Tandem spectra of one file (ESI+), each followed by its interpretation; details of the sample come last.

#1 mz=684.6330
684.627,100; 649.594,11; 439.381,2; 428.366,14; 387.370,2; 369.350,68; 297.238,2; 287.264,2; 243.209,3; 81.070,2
C45H82NO3+; most likely C45H78O3 as [M+NH4]+. No structure assigned. Class: Steroids and steroid derivatives. Eluted at 10.0 min.
Annotated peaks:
m/z 684.627 C45H82NO3+ (precursor)
m/z 649.594 C45H77O2+ (H2O + NH3 lost)
m/z 369.350 C27H45+

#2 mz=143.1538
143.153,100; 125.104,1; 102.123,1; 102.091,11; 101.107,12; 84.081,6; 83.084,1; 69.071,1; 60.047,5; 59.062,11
C8H19N2+; most likely C8H18N2 as [M+H]+. No structure assigned. Eluted at 11.4 min.

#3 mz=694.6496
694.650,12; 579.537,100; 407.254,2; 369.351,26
Tentative composition C47H84NO2+. Class: Steroids and steroid derivatives. Eluted at 11.1 min.
Annotated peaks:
m/z 694.650 C47H84NO2+ (precursor)
m/z 369.351 C27H45+

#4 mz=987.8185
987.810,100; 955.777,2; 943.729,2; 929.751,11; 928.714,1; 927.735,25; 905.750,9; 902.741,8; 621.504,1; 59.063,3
Tentatively the lipid PS O-50:2 (C56H108NO9P, [M+NH4]+). This scan alone may not settle the call. Eluted at 10.2 min.
Annotated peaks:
m/z 987.810 C56H112N2O9P+ (precursor)
m/z 929.751 C54H106O9P+ (C2H6N2 lost)
m/z 927.735 C54H104O9P+ (C2H8N2 lost)
m/z 902.741 C55H101NO6P+ (CH11NO3 lost)

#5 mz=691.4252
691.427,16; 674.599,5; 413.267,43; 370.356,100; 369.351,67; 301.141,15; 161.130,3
Tentative composition C40H60NaO8+. Eluted at 10.9 min.
Structure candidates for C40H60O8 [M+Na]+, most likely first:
CCC(C)C(=O)c1c(O)c(CC=C(C)C)c(O)c(C(CCCCC(C)C)c2c(O)c(CC=C(C)C)c(O)c(C(O)C(C)CC)c2O)c1O (in silico) 0.19
something else 0.81

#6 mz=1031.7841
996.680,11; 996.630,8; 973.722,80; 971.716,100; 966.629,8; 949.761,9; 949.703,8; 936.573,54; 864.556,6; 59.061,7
Tentative composition C67H103N2O6+. Another ion of the same compound would help confirm this. Eluted at 9.7 min.
Annotated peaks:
m/z 973.722 C65H97O6+ (C2H6N2 lost)
m/z 59.061 C2H7N2+

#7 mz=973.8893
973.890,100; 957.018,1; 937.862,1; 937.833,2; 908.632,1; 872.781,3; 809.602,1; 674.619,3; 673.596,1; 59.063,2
Tentative composition C61H117N2O6+. Another ion of the same compound would help confirm this. Eluted at 11.2 min.

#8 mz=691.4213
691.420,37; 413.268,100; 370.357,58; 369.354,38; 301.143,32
Tentative composition C40H60NaO8+. Eluted at 11.4 min.
Annotated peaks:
m/z 691.420 C40H60NaO8+ (precursor)
m/z 369.354 C27H45+

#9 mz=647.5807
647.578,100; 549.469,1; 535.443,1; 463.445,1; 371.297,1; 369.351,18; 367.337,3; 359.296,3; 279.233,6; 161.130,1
Tentatively the lipid CE 18:3 (C45H74O2, [M+H]+). Eluted at 9.3 min.
Annotated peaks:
m/z 647.578 C45H75O2+ (precursor)
m/z 549.469 C38H61O2+ (C7H14 lost)
m/z 371.297 C25H39O2+
m/z 369.351 C27H45+
m/z 367.337 C27H43+
m/z 359.296 C24H39O2+
m/z 279.233 C18H31O2+

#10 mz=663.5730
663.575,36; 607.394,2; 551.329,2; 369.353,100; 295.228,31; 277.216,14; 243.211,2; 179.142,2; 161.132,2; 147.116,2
C45H75O3+; most likely C45H74O3 as [M+H]+. No structure assigned. Eluted at 9.5 min.
Structure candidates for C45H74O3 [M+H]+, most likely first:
CCCCCc1oc(CCCCCCC(=O)OC2CCC3(C)C(=CCC4C3CCC3(C)C(C(C)CCCC(C)C)CCC43)C2)c(C)c1C 0.14
something else 0.86
Annotated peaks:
m/z 663.575 C45H75O3+ (precursor)
m/z 369.353 C27H45+
m/z 295.228 C18H31O3+
m/z 277.216 C18H29O2+

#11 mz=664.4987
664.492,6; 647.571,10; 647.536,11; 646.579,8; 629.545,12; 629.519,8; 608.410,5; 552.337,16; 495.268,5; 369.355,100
Tentative composition C39H70NO5S+. Eluted at 10.8 min.
Annotated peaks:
m/z 664.492 C39H70NO5S+ (precursor)
m/z 369.355 C24H49S+

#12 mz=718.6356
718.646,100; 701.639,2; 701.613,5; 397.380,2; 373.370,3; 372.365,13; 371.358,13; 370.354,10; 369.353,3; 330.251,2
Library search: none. No formula scored well. Eluted at 10.6 min.

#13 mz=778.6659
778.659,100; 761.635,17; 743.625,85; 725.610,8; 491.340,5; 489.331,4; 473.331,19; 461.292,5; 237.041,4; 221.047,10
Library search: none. No formula scored well. Precursor loses NH3 to 761.635, H2O + NH3 to 743.625. Eluted at 9.6 min.

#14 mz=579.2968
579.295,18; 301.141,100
Tentative composition C32H44NaO8+. This scan alone may not settle the call. Eluted at 10.9 min.

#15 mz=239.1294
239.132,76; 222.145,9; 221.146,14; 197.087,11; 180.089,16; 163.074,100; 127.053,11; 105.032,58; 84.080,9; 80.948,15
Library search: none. No formula scored well. Small ions: 84.080 C5H10N+. Eluted at 9.6 min.

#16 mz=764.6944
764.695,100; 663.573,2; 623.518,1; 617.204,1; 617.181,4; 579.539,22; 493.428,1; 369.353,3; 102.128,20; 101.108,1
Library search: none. No formula scored well. Small ions: 102.128 C6H16N+, 101.108 C5H13N2+. Eluted at 9.5 min.

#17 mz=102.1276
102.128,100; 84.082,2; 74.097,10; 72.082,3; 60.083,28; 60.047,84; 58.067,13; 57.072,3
Tentative composition C6H16N+. Possibly formed in the source. Eluted at 11.1 min.

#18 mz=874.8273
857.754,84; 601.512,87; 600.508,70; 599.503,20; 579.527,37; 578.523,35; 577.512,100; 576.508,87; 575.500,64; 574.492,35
Tentative composition C56H108NO5+. Eluted at 10.3 min.

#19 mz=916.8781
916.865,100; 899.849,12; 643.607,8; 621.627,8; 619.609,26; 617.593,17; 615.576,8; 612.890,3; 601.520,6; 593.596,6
Tentative composition C59H114NO5+. This scan alone may not settle the call. Eluted at 11.4 min.

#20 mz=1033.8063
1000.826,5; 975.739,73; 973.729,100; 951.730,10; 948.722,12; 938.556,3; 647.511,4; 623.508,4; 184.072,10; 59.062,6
Tentative composition C67H105N2O6+. Another ion of the same compound would help confirm this. Eluted at 9.9 min.
Annotated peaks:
m/z 975.739 C65H99O6+ (C2H6N2 lost)
m/z 973.729 C65H97O6+ (C2H8N2 lost)
m/z 948.722 C66H94NO3+ (CH11NO3 lost)
m/z 647.511 C42H67N2O3+

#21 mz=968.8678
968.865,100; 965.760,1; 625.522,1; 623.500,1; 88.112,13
Tentative composition C62H114NO6+. This scan alone may not settle the call. Eluted at 10.4 min.
Annotated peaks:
m/z 968.865 C62H114NO6+ (precursor)
m/z 625.522 C41H69O4+

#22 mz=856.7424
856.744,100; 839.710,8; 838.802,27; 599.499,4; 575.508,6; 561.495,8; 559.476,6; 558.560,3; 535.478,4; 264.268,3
Ion formula C54H98NO6+; adduct and structure open. This scan alone may not settle the call. Eluted at 10.0 min.
Annotated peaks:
m/z 856.744 C54H98NO6+ (precursor)
m/z 839.710 C54H95O6+ (NH3 lost)
m/z 599.499 C39H67O4+
m/z 575.508 C37H67O4+
m/z 559.476 C36H63O4+
m/z 558.560 C38H72NO+
m/z 264.268 C18H34N+

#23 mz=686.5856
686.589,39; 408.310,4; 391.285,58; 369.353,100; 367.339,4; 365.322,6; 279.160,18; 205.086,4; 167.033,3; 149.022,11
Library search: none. Ranked ion formulas (unconfirmed): C42H76N3O4+ 0.11. Eluted at 10.3 min.

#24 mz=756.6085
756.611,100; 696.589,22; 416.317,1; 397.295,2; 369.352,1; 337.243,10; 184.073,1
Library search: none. Ranked ion formulas (unconfirmed): C47H83NO4P+ 0.09. Eluted at 9.4 min.

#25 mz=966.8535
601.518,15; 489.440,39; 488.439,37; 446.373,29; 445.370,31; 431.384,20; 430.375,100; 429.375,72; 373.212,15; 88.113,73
Tentative composition C62H112NO6+. This scan alone may not settle the call. Eluted at 10.1 min.
Annotated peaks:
m/z 601.518 C39H69O4+
m/z 445.370 C29H49O3+
m/z 429.375 C29H49O2+

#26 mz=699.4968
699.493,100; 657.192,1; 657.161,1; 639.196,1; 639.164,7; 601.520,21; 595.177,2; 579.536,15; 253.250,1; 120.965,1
C37H73NaO8P+; most likely C37H73O8P as [M+Na]+. No structure assigned. Eluted at 11.4 min.
Annotated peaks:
m/z 699.493 C37H73NaO8P+ (precursor)
m/z 601.520 C37H70NaO4+ (H3PO4 lost)
m/z 579.536 C35H72NaO4+ (C2HO4P lost)

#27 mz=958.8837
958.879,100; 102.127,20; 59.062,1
Tentative composition C61H116NO6+. Eluted at 10.5 min.

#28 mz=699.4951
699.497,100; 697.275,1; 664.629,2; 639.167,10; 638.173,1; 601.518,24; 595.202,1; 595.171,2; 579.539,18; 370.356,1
C37H73NaO8P+; most likely C37H73O8P as [M+Na]+. No structure assigned. Eluted at 9.7 min.

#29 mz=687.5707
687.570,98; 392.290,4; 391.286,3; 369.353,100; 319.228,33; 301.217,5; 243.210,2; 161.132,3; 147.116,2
Tentative composition C47H75O3+. Another ion of the same compound would help confirm this. Eluted at 9.5 min.
Annotated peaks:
m/z 687.570 C47H75O3+ (precursor)
m/z 369.353 C27H45+
m/z 319.228 C20H31O3+
m/z 301.217 C20H29O2+

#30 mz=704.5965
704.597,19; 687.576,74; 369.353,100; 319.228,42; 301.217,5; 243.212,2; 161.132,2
Likely the lipid CE 20:5;O (C47H74O3, [M+NH4]+). Eluted at 9.5 min.
Annotated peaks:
m/z 704.597 C47H78NO3+ (precursor)
m/z 687.576 C47H75O3+ (NH3 lost)
m/z 369.353 C27H45+
m/z 319.228 C20H31O3+
m/z 301.217 C20H29O2+

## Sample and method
Species: Mus musculus
Treatment: high-fat diet
Material: plasma
Strain: C57BL/6
Time: 24 weeks of age
Study: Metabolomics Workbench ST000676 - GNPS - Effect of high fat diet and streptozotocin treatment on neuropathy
